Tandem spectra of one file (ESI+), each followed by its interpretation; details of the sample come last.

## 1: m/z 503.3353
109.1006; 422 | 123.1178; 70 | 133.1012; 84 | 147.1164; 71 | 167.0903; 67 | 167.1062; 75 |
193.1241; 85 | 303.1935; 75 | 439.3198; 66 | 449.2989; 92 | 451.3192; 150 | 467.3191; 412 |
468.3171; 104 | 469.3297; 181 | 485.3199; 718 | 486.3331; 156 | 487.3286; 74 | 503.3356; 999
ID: Tentative composition C30H47O6+. tR 3.1 min.

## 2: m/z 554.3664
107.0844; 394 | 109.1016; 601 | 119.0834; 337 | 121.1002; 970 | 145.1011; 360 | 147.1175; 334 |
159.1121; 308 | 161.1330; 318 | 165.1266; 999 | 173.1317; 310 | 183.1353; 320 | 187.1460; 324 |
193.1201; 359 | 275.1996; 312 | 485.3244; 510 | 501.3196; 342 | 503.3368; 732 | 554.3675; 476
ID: Ion C30H52NO8+, likely [M+NH4]+ of C30H48O8; structure open. tR 3.3 min.

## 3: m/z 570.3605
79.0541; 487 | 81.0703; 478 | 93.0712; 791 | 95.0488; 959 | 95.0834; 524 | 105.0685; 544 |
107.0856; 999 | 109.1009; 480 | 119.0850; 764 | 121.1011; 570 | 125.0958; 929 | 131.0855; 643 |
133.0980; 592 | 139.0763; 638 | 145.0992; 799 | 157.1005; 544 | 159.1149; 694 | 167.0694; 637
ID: Ion C30H52NO9+, likely [M+NH4]+ of C30H48O9; structure open. tR 3.2 min.
Assigned peaks: 79.0541: C6H7+ | 81.0703: C6H9+ | 95.0488: C6H7O+ | 105.0685: C8H9+ | 107.0856: C8H11+ | 109.1009: C8H13+ | 119.0850: C9H11+ | 125.0958: C8H13O+ | 131.0855: C10H11+ | 157.1005: C12H13+ | 167.0694: C9H11O3+

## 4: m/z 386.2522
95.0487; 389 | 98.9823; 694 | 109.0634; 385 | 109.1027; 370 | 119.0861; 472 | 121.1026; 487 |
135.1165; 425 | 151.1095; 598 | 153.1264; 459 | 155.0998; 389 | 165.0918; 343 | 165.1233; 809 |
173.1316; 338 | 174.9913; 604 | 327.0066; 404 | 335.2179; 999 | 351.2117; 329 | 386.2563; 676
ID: Small ions: 173.1316 C13H17+, 135.1165 C10H15+. tR 2.9 min.

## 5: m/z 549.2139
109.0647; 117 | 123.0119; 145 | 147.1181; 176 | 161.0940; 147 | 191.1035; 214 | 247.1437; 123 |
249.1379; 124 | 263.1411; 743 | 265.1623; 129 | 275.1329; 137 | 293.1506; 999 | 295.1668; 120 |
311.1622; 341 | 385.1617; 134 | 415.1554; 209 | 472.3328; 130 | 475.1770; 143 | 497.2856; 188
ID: Small ions: 109.0647 C7H9O+. tR 3.0 min.

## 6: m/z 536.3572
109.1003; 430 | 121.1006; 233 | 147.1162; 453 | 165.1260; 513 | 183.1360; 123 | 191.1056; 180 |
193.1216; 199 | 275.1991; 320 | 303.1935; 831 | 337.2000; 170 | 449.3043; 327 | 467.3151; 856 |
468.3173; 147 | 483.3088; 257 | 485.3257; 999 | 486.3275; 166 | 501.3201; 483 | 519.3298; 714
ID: Ion C30H50NO7+, likely [M+NH4]+ of C30H46O7; structure open. tR 3.3 min.
Assigned peaks: 109.1003: C8H13+ | 147.1162: C11H15+ | 165.1260: C11H17O+ | 183.1360: C11H19O2+ | 191.1056: C12H15O2+ | 193.1216: C12H17O2+ | 275.1991: C18H27O2+ | 303.1935: C19H27O3+ | 337.2000: C19H29O5+ | 483.3088: C30H43O5+ (2 H2O + NH3 lost) | 501.3201: C30H45O6+ (H2O + NH3 lost) | 519.3298: C30H47O7+ (NH3 lost)

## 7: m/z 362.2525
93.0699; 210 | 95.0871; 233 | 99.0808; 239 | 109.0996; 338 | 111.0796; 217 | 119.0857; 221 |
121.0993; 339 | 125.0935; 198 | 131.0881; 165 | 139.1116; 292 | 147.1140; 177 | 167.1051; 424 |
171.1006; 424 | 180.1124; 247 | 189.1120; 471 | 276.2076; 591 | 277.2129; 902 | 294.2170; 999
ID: Ion C18H36NO6+, likely [M+NH4]+ of C18H32O6; structure open. tR 3.3 min.

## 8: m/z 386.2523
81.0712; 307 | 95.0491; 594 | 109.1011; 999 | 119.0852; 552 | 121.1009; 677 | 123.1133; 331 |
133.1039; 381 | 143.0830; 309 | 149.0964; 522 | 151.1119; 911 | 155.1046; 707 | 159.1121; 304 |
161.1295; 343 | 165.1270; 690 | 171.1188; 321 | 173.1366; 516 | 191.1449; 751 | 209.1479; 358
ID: Tentative composition C20H36NO6+. tR 3.2 min.

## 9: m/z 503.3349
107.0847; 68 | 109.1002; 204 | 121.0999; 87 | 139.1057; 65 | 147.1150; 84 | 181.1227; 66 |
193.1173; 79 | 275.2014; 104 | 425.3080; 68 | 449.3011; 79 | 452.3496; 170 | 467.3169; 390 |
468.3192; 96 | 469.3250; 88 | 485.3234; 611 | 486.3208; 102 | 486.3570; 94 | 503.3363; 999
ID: Tentative composition C30H47O6+. tR 2.9 min.

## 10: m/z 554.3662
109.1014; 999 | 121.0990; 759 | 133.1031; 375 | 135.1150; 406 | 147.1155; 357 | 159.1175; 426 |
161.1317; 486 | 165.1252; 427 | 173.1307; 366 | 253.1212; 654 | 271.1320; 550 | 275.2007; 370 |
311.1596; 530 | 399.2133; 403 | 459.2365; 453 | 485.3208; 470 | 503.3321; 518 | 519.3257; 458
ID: The ion is C30H52NO8+. A better scan would help confirm this. tR 3.0 min.

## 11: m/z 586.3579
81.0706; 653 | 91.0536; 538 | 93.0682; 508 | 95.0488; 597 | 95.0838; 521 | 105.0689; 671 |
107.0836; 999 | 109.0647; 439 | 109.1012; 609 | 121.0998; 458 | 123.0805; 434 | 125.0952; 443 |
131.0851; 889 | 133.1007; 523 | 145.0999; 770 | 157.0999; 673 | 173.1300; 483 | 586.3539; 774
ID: Ion C30H52NO10+, likely [M+NH4]+ of C30H48O10; structure open. tR 3.2 min.
Assigned peaks: 91.0536: C7H7+ | 95.0488: C6H7O+ | 105.0689: C8H9+ | 109.0647: C7H9O+ | 109.1012: C8H13+ | 123.0805: C8H11O+ | 125.0952: C8H13O+ | 131.0851: C10H11+ | 145.0999: C11H13+ | 157.0999: C12H13+ | 586.3539: C30H52NO10+ precursor

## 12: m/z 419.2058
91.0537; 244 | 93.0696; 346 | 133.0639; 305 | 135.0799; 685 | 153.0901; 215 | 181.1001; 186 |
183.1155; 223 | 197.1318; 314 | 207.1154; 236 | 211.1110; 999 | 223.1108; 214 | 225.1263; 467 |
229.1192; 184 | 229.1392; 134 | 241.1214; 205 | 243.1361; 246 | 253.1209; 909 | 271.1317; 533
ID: Small ions: 93.0696 C7H9+, 91.0537 C7H7+. Possible markers: 91.0537 (benzyl or tropylium). tR 3.0 min.

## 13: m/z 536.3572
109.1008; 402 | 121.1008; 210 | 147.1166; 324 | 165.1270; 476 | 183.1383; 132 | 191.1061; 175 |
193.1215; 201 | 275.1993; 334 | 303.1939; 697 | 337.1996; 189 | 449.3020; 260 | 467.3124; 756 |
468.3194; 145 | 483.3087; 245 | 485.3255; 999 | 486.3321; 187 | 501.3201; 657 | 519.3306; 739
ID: Ion C30H50NO7+, likely [M+NH4]+ of C30H46O7; structure open. tR 3.3 min.
Assigned peaks: 109.1008: C8H13+ | 147.1166: C11H15+ | 165.1270: C11H17O+ | 191.1061: C12H15O2+ | 193.1215: C12H17O2+ | 275.1993: C18H27O2+ | 303.1939: C19H27O3+ | 337.1996: C19H29O5+ | 483.3087: C30H43O5+ (2 H2O + NH3 lost) | 501.3201: C30H45O6+ (H2O + NH3 lost) | 519.3306: C30H47O7+ (NH3 lost)

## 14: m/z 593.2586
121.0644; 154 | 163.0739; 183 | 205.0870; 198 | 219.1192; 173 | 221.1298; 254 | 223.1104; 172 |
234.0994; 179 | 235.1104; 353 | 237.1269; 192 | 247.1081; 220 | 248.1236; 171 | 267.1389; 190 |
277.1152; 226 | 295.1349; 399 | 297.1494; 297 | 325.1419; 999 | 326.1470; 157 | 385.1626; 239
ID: Small ions: 121.0644 C8H9O+. tR 3.3 min.

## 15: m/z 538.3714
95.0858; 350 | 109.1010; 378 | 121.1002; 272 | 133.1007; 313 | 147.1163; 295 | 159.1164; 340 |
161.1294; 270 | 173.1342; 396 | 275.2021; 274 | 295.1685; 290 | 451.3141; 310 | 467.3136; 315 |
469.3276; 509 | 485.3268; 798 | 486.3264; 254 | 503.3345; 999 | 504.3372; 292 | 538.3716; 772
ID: Tentative composition C30H52NO7+. tR 2.7 min.
Assigned peaks: 95.0858: C7H11+ | 109.1010: C8H13+ | 147.1163: C11H15+ | 159.1164: C12H15+ | 295.1685: C20H23O2+ | 467.3136: C30H43O4+ (H9NO3 lost) | 485.3268: C30H45O5+ (2 H2O + NH3 lost) | 503.3345: C30H47O6+ (H2O + NH3 lost) | 538.3716: C30H52NO7+ precursor

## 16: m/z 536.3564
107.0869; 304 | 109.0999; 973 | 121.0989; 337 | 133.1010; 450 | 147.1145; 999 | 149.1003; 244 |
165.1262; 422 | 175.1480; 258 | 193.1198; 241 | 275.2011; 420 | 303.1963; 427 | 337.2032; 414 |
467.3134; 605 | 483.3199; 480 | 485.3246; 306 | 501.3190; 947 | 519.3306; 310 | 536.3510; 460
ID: Tentative composition C30H50NO7+. tR 2.9 min.

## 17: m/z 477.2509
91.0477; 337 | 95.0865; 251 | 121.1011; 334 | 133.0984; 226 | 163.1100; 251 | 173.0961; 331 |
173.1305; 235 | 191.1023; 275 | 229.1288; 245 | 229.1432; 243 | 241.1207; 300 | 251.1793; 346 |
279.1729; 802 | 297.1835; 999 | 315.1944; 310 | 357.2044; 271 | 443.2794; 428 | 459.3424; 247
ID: Unknown. tR 3.2 min.

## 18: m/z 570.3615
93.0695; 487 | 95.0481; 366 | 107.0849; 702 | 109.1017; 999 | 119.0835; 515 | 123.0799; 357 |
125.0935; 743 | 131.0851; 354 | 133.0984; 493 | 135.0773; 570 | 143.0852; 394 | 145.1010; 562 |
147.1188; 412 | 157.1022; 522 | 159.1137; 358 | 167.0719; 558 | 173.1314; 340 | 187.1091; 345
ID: The ion is C30H52NO9+. tR 2.9 min.
Assigned peaks: 93.0695: C7H9+ | 95.0481: C6H7O+ | 107.0849: C8H11+ | 123.0799: C8H11O+ | 131.0851: C10H11+ | 143.0852: C11H11+ | 145.1010: C11H13+ | 167.0719: C12H9N+• | 173.1314: C13H17+

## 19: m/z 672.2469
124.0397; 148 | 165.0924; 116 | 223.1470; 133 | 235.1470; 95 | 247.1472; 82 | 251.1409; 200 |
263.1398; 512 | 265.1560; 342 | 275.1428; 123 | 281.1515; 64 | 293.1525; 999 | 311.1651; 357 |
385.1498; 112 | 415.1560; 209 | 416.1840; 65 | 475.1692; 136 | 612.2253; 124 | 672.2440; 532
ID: Mass differences fit C2H4O2 to 612.2253. Small ions: 124.0397 C6H6NO2+. tR 3.2 min.

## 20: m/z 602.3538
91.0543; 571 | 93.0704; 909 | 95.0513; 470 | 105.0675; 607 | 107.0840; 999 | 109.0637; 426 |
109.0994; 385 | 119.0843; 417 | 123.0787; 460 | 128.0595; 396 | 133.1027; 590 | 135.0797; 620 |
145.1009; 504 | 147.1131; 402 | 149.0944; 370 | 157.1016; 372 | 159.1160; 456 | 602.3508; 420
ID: Small ions: 159.1160 C12H15+, 145.1009 C11H13+, 119.0843 C9H11+, 93.0704 C7H9+, 91.0543 C7H7+. Possible markers: 91.0543 (benzyl or tropylium). tR 2.9 min.

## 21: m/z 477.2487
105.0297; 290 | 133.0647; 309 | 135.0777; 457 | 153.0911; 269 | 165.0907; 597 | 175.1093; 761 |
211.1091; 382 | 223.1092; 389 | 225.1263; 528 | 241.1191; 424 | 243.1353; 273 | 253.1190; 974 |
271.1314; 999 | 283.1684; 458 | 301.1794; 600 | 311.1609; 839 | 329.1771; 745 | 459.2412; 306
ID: Small ions: 153.0911 C9H13O2+. Formula candidates: C27H33N4O4+ (score 0.25, explains 96%). tR 2.9 min.

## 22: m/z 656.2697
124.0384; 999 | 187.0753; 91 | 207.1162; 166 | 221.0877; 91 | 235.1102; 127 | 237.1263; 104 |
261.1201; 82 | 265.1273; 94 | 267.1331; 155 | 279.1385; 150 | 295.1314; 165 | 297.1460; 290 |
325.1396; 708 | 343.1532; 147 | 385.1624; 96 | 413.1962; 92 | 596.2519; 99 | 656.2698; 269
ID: Tentative composition C34H42NO12+. tR 3.0 min.
Assigned peaks: 124.0384: C6H6NO2+ | 187.0753: C12H11O2+ | 207.1162: C16H15+ | 235.1102: C17H15O+ | 237.1263: C17H17O+ | 265.1273: C11H21O7+ | 295.1314: C19H19O3+ | 297.1460: C19H21O3+ | 343.1532: C20H23O5+ | 385.1624: C22H25O6+ | 656.2698: C34H42NO12+ precursor

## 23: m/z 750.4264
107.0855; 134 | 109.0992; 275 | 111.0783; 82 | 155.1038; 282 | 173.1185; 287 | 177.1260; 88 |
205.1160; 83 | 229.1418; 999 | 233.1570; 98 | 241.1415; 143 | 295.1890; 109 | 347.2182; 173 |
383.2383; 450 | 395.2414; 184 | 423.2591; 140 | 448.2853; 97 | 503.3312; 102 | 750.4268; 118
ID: Small ions: 107.0855 C8H11+. tR 3.0 min.

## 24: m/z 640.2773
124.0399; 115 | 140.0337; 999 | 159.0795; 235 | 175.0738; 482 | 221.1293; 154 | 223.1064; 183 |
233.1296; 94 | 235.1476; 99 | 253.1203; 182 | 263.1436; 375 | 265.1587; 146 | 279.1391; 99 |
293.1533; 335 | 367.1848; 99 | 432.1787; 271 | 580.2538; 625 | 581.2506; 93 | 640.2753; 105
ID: Mass differences fit C2H4O2 to 580.2538. Small ions: 140.0337 C6H6NO3+. tR 3.1 min.

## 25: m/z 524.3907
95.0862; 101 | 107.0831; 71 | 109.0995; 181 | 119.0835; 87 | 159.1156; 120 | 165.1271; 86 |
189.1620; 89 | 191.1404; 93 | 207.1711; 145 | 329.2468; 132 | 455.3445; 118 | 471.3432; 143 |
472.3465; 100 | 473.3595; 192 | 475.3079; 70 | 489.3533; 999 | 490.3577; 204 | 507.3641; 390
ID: Ion C30H54NO6+, likely [M+NH4]+ of C30H50O6; structure open. A better scan would help confirm this. tR 3.3 min.
Assigned peaks: 159.1156: C12H15+ | 165.1271: C11H17O+ | 189.1620: C14H21+ | 471.3432: C30H47O4+ (2 H2O + NH3 lost) | 489.3533: C30H49O5+ (H2O + NH3 lost) | 507.3641: C30H51O6+ (NH3 lost)

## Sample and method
Species: Euphorbia myrsinites
Instrument: Maxis II q-TOF
Preparation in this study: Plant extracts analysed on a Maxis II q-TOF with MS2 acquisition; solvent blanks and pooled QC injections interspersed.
Study: Various plant parts
Accession: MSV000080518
